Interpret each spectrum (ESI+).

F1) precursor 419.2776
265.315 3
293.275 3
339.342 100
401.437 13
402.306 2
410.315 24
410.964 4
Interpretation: The ion is C23H40NaO5+. Another ion of the same compound would help confirm this. Some main peaks are unassigned, so the spectrum may be mixed. Eluted at 7.1 min.

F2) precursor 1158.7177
101.060 27 C5H9O2+
111.044 87 C6H7O2+
129.055 85 C6H9O3+
141.091 18 C8H13O2+
147.066 23 C6H11O4+
147.117 7 C11H15+
175.112 8 C12H15O+
193.123 16 C12H17O2+
211.133 100 C12H19O3+
221.082 10 C12H13O4+
229.144 84 C12H21O4+
311.222 8 C18H31O4+
321.171 11 C18H25O5+
329.233 13 C18H33O5+
339.181 23 C18H27O6+
357.192 10 C18H29O7+
439.270 24 C24H39O7+
457.281 20 C24H41O8+
Interpretation: Tentative composition C60H104NO20+. Eluted at 7.4 min.

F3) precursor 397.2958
93.070 4
119.050 2
121.065 100 C8H9O+
133.086 51
135.081 5 C9H11O+
147.081 13 C10H11O+
149.097 11 C10H13O+
163.112 3
165.092 79 C10H13O2+
177.113 6
183.102 6 C10H15O3+
193.123 3
209.118 20 C12H17O3+ loss of C11H24O2
227.128 5 C12H19O4+ loss of C11H22O
247.207 25 C17H27O+ loss of C6H14O4
271.155 46 C14H23O5+ loss of C9H18
291.233 22 C19H31O2+ loss of C4H10O3
Interpretation: [M+H]+ of C23H40O5; a weak lead is nonoxynol 4, CCCCCCCCCc1ccc(OCCOCCOCCOCCO)cc1 or something close to it. Eluted at 7.3 min.
Structure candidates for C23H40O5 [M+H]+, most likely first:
  nonoxynol 4, CCCCCCCCCc1ccc(OCCOCCOCCOCCO)cc1 (0.08)
  CCCCCCC(C)(C)c1ccc(OCCOCCOCCOCCO)cc1 (0.06)
  none of these (0.86)

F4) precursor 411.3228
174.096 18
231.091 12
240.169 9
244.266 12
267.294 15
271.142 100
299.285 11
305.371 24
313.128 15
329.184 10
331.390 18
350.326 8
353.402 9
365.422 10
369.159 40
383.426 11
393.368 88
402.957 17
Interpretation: The ion is C23H43N2O4+. Another ion of the same compound would help confirm this. Some main peaks are unassigned, so the spectrum may be mixed. Eluted at 7.3 min.

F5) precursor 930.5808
101.060 27 C5H9O2+
111.044 86 C6H7O2+
129.055 88 C6H9O3+
141.092 18 C8H13O2+
147.066 25 C6H11O4+
147.117 8 C11H15+
175.112 9 C12H15O+
193.123 18 C12H17O2+
211.134 100 C12H19O3+
229.144 80 C12H21O4+
311.222 7 C18H31O4+
321.171 9 C18H25O5+
329.233 13 C18H33O5+
339.181 18 C18H27O6+
357.192 9 C18H29O7+
421.261 7 C24H37O6+
439.271 21 C24H39O7+
457.281 17 C24H41O8+
Interpretation: Ion C48H84NO16+, likely [M+NH4]+ of C48H80O16; structure open. Eluted at 6.8 min.

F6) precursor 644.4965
97.101 5 C7H13+
99.117 5 C7H15+
111.117 5 C8H15+
113.133 3
117.091 11 C6H13O2+
131.071 4 C6H11O3+
133.086 100 C6H13O3+
135.102 2
169.196 4
175.097 2
177.113 31 C8H17O4+
221.139 4
257.248 5 C16H33O2+
Interpretation: [M+NH4]+ of C32H66O11; a weak lead is CCCCCCCCCCCCOCCOCCOCCOCCOCCOCCOCCOCCOCCOCCO or something close to it. Eluted at 7.2 min.
Structure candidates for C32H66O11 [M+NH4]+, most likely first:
  CCCCCCCCCCCCOCCOCCOCCOCCOCCOCCOCCOCCOCCOCCO (0.70)
  none of these (0.30)

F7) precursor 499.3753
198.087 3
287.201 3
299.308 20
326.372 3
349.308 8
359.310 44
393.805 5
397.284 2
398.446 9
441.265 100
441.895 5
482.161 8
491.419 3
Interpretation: The ion is C27H51N2O6+. Another ion of the same compound would help confirm this. Some main peaks are unassigned, so the spectrum may be mixed. Eluted at 7.1 min.

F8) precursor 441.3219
93.070 4 C7H9+
119.050 2
121.065 100 C8H9O+
133.086 87
135.081 3
147.081 18 C10H11O+
149.097 7 C10H13O+
163.113 4 C11H15O+
165.092 81 C10H13O2+
177.113 10
209.118 26 C12H17O3+
227.129 6 C12H19O4+
247.207 48 C17H27O+ loss of C8H18O5
271.155 6 C14H23O5+ loss of C11H22O
291.233 42 C19H31O2+ loss of C6H14O4
315.182 26 C16H27O6+ loss of C9H18
Interpretation: [M+H]+ of C25H44O6; a weak lead is CCCCCCCCCc1ccc(OCCOCCOCCOCCOCCO)cc1 or something close to it. Class: Phenol ethers. Eluted at 7.0 min.
Structure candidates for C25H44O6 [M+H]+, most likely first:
  CCCCCCCCCc1ccc(OCCOCCOCCOCCOCCO)cc1 (0.21)
  CCCCCCC(C)(C)c1ccc(OCCOCCOCCOCCOCCO)cc1 (0.09)
  CCC(C)CCC(CC)c1ccc(OCCOCCOCCOCCOCCO)cc1 (0.04)
  none of these (0.66)

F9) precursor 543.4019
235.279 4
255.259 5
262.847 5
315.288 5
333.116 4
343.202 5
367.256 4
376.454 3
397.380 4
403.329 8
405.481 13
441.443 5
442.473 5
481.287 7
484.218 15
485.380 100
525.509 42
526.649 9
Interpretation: Tentative composition C29H55N2O7+. Another ion of the same compound would help confirm this. Eluted at 6.9 min.

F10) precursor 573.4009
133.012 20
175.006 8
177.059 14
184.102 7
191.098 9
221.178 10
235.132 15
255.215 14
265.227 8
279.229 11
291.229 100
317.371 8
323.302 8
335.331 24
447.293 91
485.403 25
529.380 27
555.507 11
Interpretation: Tentative composition C31H57O9+. This scan alone may not settle the call. Eluted at 6.9 min.

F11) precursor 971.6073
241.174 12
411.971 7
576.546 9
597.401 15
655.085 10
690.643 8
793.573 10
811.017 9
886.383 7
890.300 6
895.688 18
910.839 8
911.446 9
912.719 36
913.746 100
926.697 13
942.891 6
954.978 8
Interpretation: Tentative composition C50H87N2O16+. Another ion of the same compound would help confirm this. Some main peaks are unassigned, so the spectrum may be mixed. Eluted at 6.8 min.

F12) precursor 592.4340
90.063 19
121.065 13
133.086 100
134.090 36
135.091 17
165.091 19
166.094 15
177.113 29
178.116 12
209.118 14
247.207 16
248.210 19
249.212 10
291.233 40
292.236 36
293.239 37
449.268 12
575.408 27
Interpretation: Mass differences fit NH3 to 575.408. Low-mass fragments fit 133.086 C6H13O3+, 121.065 C8H9O+. Formula: undetermined. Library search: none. Eluted at 6.8 min.

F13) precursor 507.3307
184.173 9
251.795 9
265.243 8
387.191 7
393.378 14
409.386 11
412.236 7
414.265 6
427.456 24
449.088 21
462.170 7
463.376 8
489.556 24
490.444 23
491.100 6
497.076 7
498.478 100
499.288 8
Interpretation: The ion is C27H48NaO7+. Another ion of the same compound would help confirm this. Eluted at 7.0 min.

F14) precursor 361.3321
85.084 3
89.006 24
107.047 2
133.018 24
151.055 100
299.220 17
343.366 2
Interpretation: The ion is C21H45O4+. This scan alone may not settle the call. Eluted at 7.3 min.

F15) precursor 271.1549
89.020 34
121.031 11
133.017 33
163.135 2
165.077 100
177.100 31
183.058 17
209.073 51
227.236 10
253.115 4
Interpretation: The ion is C14H23O5+. This scan alone may not settle the call. Some main peaks are unassigned, so the spectrum may be mixed. Eluted at 7.2 min.

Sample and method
Source: Homo sapiens
Acquired on: LTQ Orbitrap Velos
Sample metadata: treatment: GFP plasmid; strain: HEK293T; material: cells; time: 48 h
Data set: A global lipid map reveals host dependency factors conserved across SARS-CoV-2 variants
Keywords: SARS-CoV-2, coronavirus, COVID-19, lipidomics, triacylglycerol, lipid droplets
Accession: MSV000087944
